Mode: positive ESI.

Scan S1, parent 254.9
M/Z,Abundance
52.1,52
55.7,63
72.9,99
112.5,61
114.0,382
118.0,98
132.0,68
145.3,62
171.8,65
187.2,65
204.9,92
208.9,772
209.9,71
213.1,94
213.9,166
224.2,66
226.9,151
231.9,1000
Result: Likely inorganic or metal-containing ion. A better scan would help confirm this. (p = 0.75). RT = 11.9 min

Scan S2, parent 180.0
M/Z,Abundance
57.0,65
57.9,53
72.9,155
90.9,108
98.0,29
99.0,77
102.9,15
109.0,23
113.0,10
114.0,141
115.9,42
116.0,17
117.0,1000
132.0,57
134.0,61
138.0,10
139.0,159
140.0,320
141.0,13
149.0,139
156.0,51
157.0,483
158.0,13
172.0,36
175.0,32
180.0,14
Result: Reads as iron adduct ion (FeC5H6N3O+). A better scan would help confirm this. (p = 0.95). RT = 11.9 min

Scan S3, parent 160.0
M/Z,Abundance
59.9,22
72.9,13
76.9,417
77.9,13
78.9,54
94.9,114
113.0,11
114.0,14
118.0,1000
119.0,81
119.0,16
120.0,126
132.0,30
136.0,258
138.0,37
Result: Likely inorganic or metal-containing ion. A better scan would help confirm this. (p = 0.77). RT = 11.9 min

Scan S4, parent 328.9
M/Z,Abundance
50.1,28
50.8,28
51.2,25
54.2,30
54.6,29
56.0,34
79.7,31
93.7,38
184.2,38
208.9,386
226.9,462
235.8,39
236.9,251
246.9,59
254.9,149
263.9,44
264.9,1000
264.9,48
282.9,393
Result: Likely inorganic or metal-containing ion. A better scan would help confirm this. (p = 0.75). RT = 11.9 min

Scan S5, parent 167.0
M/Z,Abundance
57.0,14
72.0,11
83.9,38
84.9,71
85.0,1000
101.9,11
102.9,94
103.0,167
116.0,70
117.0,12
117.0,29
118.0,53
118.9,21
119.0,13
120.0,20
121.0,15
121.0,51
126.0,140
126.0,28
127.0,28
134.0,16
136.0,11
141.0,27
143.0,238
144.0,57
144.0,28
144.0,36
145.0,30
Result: Likely inorganic or metal-containing ion. A better scan would help confirm this. (p = 0.78). RT = 12.0 min

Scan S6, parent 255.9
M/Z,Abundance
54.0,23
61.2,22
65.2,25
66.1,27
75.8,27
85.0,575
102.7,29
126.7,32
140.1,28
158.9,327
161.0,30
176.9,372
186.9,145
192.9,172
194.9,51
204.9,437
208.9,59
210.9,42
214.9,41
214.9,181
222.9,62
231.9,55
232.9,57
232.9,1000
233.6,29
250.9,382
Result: Likely inorganic or metal-containing ion. A better scan would help confirm this. (p = 0.77). RT = 12.0 min

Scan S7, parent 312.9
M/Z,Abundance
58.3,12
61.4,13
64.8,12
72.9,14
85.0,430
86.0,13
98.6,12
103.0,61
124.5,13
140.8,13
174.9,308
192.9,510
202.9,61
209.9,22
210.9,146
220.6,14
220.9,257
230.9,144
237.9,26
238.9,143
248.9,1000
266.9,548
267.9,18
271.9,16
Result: Likely inorganic or metal-containing ion. A better scan would help confirm this. (p = 0.77). RT = 12.0 min

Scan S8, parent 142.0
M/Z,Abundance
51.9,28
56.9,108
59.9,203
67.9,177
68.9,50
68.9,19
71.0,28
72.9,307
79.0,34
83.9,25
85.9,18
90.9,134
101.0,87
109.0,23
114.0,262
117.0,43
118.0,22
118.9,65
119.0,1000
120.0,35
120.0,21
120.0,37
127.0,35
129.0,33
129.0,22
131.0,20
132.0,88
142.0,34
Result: Likely inorganic or metal-containing ion. A better scan would help confirm this. (p = 0.78). RT = 12.0 min

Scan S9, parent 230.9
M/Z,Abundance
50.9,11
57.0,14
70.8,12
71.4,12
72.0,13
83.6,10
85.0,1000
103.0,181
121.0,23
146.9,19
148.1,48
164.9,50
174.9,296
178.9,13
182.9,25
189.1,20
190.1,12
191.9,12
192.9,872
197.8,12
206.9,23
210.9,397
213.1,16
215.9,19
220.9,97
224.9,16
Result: Likely inorganic or metal-containing ion. A better scan would help confirm this. (p = 0.75). RT = 12.0 min

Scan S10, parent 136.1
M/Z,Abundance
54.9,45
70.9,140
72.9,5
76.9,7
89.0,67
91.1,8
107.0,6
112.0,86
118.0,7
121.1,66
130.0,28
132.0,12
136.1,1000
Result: Ion formula probably C9H14N+. A better scan would help confirm this. RT = 12.0 min

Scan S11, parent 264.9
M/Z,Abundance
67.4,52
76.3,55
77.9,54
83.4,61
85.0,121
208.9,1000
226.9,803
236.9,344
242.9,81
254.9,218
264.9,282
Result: Likely inorganic or metal-containing ion. A better scan would help confirm this. (p = 0.76). RT = 12.0 min

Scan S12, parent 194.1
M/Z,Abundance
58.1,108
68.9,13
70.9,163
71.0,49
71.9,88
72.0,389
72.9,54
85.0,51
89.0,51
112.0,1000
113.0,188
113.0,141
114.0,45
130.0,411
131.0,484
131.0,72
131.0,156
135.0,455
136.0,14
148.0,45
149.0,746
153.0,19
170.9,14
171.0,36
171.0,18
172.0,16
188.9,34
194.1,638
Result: Composition C11H16NO2+; not identified further. A better scan would help confirm this. RT = 12.0 min

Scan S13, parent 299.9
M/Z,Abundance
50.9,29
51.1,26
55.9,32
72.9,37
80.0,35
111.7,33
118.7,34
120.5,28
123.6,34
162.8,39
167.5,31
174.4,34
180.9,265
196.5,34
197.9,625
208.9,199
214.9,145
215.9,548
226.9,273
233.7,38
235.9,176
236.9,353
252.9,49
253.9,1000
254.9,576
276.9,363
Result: Likely inorganic or metal-containing ion. A better scan would help confirm this. (p = 0.61). RT = 12.0 min

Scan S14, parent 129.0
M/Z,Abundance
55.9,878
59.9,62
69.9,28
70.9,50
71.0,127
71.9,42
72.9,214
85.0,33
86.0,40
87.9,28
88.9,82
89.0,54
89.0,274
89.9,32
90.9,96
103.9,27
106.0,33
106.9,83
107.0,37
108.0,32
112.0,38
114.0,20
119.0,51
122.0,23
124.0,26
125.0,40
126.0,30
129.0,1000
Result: Likely inorganic or metal-containing ion. A better scan would help confirm this. (p = 0.78). RT = 12.0 min

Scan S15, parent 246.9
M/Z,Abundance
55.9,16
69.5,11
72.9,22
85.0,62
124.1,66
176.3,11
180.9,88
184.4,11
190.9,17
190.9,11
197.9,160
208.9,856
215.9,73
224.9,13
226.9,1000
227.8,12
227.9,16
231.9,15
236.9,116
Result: Likely inorganic or metal-containing ion. A better scan would help confirm this. (p = 0.75). RT = 12.0 min

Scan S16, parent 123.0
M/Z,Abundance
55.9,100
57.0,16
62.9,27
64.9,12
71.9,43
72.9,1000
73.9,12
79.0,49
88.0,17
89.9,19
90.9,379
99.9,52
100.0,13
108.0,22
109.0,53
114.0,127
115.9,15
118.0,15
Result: Likely inorganic or metal-containing ion. A better scan would help confirm this. (p = 0.78). RT = 12.0 min

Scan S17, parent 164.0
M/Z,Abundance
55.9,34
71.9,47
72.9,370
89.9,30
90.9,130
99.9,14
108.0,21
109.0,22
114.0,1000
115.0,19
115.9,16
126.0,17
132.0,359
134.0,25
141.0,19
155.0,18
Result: Likely inorganic or metal-containing ion. A better scan would help confirm this. (p = 0.66). RT = 12.1 min

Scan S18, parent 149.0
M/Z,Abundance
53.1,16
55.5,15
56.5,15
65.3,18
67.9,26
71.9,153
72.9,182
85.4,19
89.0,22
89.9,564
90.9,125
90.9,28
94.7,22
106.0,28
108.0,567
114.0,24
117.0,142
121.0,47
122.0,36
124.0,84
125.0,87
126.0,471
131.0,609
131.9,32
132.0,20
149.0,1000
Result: Likely inorganic or metal-containing ion. A better scan would help confirm this. (p = 0.78). RT = 12.1 min

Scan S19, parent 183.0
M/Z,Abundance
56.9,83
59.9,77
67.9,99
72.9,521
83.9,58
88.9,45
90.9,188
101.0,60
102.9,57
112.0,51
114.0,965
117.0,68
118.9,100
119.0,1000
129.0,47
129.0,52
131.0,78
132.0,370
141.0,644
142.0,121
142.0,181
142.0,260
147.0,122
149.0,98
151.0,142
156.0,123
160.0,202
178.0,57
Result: Likely inorganic or metal-containing ion. A better scan would help confirm this. (p = 0.77). RT = 12.1 min

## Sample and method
Mass spectrometer: Q Exactive
This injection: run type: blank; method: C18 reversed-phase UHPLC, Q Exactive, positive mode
Study: SEED - Rat Cecum
Repository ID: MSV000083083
